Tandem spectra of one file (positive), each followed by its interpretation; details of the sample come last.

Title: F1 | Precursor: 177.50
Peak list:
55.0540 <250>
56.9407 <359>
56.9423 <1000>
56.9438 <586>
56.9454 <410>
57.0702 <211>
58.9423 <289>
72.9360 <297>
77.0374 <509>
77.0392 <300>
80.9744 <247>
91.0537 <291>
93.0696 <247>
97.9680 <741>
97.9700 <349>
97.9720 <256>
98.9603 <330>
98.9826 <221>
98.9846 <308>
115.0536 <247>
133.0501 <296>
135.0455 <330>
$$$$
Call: Formula: undetermined. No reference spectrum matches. Retention time: 15.9 min.

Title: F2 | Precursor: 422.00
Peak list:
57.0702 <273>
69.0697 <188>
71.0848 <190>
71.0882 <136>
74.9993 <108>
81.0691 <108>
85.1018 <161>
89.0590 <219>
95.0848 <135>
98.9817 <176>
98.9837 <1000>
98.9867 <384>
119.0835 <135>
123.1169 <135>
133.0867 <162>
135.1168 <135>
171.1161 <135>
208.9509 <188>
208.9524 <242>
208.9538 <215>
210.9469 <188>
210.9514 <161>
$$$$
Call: Low-mass fragments fit 135.1168 C10H15+, 123.1169 C9H15+, 69.0697 C5H9+, 57.0702 C4H9+. Formula: undetermined. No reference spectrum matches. Retention time: 16.1 min.

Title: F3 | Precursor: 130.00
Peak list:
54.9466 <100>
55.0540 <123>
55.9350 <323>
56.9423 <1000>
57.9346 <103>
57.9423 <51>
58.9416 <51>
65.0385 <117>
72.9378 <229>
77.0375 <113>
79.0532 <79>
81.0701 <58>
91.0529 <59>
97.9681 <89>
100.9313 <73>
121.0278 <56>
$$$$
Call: Formula: undetermined. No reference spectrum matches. Retention time: 16.4 min.

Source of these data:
Source given for the study: Water
Material: drinking water passive sampler extract
Method: in-house method, reversed-phase LC-HRMS
